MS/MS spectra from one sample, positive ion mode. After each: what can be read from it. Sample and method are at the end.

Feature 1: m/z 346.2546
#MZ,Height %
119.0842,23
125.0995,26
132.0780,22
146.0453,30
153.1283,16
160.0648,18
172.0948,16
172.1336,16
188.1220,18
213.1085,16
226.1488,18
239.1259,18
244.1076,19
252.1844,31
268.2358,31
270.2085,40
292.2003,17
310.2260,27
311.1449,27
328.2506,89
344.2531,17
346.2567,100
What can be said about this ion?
Ion formula probably C18H36NO5+. This scan alone may not settle the call. Much of the strong signal is not assigned to this ion. RT = 166 s

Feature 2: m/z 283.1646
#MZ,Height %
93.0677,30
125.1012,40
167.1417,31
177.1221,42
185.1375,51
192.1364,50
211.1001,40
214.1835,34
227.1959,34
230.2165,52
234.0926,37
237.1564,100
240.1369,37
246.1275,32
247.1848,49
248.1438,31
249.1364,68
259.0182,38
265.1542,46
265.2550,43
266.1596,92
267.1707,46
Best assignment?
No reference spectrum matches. Formula: undetermined. Precursor loses H2O to 265.1542. RT = 144 s

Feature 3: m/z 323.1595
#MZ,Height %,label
89.0610,5,C4H9O2+
109.0808,4,
137.0504,4,
164.0701,57,C9H10NO2+
181.0589,6,C8H9N2O3+
182.0815,100,C9H12NO3+
183.0767,9,C8H11N2O3+
190.0850,6,C11H12NO2+
204.1330,5,
209.0855,6,
209.1118,5,C7H17N2O5+
227.1648,4,C13H23O3+ (C3N2O2 lost)
231.0556,4,
242.1194,5,C15H16NO2+ (CH7NO3 lost)
256.1456,5,
265.1508,9,
275.1454,5,
286.1795,5,
288.1613,7,
306.1071,8,
321.0988,5,
321.2114,7,
What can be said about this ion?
Ion formula probably C16H23N2O5+. The call may need more than this one scan. (p = 0.61). RT = 165 s

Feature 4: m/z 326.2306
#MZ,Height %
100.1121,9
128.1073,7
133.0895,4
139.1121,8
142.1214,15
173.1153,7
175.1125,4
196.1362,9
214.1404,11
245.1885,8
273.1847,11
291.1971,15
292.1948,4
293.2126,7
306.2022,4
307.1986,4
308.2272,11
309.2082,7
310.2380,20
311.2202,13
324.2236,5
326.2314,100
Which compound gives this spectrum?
Ion formula probably C18H32NO4+. RT = 228 s

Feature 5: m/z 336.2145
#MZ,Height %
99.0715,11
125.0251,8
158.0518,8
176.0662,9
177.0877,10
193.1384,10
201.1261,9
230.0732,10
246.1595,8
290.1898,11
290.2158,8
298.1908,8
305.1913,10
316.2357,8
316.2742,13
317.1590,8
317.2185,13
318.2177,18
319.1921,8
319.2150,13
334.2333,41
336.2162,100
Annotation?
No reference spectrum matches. Formula: undetermined. RT = 220 s

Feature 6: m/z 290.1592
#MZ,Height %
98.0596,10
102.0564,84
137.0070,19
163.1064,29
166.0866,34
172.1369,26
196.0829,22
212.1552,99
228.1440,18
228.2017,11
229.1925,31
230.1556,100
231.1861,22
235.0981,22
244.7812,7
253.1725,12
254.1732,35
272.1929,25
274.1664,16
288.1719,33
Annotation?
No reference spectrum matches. Formula: undetermined. By mass alone: 102.0564 C4H8NO2+. RT = 144 s

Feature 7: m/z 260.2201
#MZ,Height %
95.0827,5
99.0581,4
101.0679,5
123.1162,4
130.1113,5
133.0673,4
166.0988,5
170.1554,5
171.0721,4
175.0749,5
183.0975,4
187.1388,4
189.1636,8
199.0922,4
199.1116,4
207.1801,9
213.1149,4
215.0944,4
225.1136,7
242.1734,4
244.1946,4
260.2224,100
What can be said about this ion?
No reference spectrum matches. Formula: undetermined. RT = 166 s

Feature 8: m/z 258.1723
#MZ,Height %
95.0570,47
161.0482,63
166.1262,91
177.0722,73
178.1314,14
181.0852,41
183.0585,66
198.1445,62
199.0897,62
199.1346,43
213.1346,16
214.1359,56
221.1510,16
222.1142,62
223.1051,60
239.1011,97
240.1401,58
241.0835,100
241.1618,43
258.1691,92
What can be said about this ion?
Ion formula probably C13H24NO4+. This scan alone may not settle the call. Much of the strong signal is not assigned to this ion. RT = 149 s

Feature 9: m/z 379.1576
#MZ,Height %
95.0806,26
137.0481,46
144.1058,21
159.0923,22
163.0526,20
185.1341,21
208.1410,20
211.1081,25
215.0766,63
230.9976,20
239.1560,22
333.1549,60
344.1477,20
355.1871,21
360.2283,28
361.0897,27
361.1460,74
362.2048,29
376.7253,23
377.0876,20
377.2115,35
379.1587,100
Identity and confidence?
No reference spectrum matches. Ranked ion formulas (unconfirmed): C19H25FN2O3P+ (63% of fragment height). Precursor loses H2O to 361.1460, CH2O2 to 333.1549. RT = 175 s

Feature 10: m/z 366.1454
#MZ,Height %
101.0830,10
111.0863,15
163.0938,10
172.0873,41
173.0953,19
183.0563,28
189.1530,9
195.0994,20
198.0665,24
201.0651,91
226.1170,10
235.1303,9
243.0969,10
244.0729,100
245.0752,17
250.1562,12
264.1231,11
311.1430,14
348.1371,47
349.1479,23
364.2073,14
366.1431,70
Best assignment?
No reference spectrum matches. Ranked ion formulas (unconfirmed): C17H24N3O4S+ (92% of fragment height). Precursor loses H2O to 348.1371. RT = 189 s

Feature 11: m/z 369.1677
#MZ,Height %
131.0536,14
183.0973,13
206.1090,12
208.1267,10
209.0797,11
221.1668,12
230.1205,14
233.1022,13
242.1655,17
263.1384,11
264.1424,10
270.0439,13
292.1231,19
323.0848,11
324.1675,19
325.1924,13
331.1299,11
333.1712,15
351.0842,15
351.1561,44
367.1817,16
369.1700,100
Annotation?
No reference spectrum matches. Formula: undetermined. Precursor loses H2O to 351.1561. RT = 142 s

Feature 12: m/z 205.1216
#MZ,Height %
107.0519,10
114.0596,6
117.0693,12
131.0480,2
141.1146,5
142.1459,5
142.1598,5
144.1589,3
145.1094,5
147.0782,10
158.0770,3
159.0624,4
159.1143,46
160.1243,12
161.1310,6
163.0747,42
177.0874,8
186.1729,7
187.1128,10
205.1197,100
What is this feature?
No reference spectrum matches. Formula: undetermined. Precursor loses H2O to 187.1128, C3H6 to 163.0747, CO2 to 161.1310, C3H9NO2 to 114.0596. By mass alone: 142.1598 C9H20N+. RT = 213 s

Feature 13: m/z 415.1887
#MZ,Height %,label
115.0878,11,C5H11N2O+
123.0789,10,C8H11O+
141.0553,13,C7H9O3+
186.0879,10,
190.0841,40,
195.0895,10,
197.0689,9,
205.0968,9,C11H13N2O2+
206.1326,12,
208.0948,70,
209.0768,100,C6H13N2O6+
210.1040,11,
214.1215,8,C14H16NO+
229.0394,12,
230.0761,28,
244.1566,12,
245.0966,9,
245.1582,7,
266.0952,10,C20H12N+
267.0395,10,
280.0804,10,C13H14NO6+
304.1275,18,
Which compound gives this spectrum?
Ion formula probably C22H27N2O6+. Another ion of the same compound would help confirm this. (p = 0.58). RT = 145 s

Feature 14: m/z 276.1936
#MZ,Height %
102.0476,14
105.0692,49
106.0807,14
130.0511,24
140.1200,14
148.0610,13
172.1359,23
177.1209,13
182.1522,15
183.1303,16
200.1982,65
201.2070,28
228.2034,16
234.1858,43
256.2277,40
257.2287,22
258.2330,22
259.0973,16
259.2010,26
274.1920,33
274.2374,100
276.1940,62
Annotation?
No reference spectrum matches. Formula: undetermined. Precursor loses C2H2O to 234.1858. RT = 226 s

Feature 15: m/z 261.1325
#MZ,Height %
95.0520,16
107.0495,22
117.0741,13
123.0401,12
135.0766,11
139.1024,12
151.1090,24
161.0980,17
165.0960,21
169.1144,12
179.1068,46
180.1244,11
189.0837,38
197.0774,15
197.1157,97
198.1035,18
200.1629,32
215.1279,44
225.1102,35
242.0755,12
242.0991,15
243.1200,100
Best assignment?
Ion formula probably C12H21O6+. RT = 177 s

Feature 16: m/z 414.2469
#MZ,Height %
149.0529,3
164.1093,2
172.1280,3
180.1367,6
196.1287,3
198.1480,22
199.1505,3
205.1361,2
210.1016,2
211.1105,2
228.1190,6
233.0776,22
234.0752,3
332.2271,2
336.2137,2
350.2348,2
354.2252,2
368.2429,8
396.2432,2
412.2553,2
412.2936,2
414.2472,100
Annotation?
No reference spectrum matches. Formula: undetermined. Precursor loses CH2O2 to 368.2429, CH2O2 + H2O to 350.2348. RT = 198 s

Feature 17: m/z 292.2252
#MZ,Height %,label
105.0709,4,C8H9+
109.1041,1,
125.0967,1,C8H13O+
163.0979,1,
163.1281,1,
176.1046,1,
176.1422,1,C12H18N+
178.0870,1,C10H12NO2+
214.1657,1,
232.1593,1,
246.1416,1,
246.1831,1,C16H24NO+ (C2H6O lost)
246.2204,2,C17H28N+ (CH2O2 lost)
247.2249,1,
257.1815,1,
274.2144,11,C18H28NO+ (H2O lost)
275.1951,2,
275.2263,2,
276.2123,2,
290.1601,1,
290.2075,2,
292.2252,100,precursor
Identity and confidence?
C18H30NO2+; most likely C18H29NO2 as [M+H]+. No structure assigned. (p = 0.81). RT = 224 s

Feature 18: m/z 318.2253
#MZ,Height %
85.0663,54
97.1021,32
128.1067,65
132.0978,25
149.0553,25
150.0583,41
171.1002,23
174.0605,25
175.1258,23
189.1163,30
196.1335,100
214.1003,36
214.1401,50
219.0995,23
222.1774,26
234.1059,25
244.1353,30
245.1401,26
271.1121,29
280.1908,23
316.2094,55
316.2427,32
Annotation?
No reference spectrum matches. Ranked ion formulas (unconfirmed): C16H32NO5+ (28% of fragment height). By mass alone: 97.1021 C7H13+, 85.0663 C5H9O+. RT = 210 s

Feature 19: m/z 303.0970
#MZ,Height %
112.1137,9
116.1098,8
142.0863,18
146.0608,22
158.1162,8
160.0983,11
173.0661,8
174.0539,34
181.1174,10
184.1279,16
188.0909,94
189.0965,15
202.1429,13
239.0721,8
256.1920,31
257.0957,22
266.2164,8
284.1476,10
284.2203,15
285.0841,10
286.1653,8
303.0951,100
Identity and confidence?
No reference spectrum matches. Formula: undetermined. Precursor loses C5H7NO3 to 174.0539. By mass alone: 112.1137 C7H14N+. RT = 200 s

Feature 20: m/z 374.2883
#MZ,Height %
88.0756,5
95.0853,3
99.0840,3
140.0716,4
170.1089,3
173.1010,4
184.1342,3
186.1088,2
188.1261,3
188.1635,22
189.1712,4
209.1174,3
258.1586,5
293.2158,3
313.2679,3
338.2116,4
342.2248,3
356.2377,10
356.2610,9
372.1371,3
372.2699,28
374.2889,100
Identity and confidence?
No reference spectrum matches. Formula: undetermined. By mass alone: 88.0756 C4H10NO+. RT = 221 s

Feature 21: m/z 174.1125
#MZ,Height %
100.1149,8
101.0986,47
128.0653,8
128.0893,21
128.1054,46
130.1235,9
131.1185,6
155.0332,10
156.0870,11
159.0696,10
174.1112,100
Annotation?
C8H16NO3+; most likely C8H15NO3 as [M+H]+. No structure assigned. RT = 48 s

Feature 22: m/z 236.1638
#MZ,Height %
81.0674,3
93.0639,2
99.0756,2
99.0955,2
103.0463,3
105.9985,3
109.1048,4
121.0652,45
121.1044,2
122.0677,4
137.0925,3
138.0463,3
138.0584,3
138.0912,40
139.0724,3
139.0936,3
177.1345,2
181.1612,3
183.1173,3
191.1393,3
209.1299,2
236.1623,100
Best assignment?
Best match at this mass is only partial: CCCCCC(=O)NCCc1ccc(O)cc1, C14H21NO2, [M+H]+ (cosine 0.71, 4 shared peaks). Ranked ion formulas (unconfirmed): C14H22NO2+ (34% of fragment height). RT = 232 s

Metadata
Organism: Homo sapiens
MS platform: maXis
Preparation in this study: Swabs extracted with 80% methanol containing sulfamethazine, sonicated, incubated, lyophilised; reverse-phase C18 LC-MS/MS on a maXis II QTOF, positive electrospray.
Extract: 80% methanol
Clinical group: deceased
Material: skin swab
Method: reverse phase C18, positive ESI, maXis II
Treatment: decomposition of donor body outdoors
Data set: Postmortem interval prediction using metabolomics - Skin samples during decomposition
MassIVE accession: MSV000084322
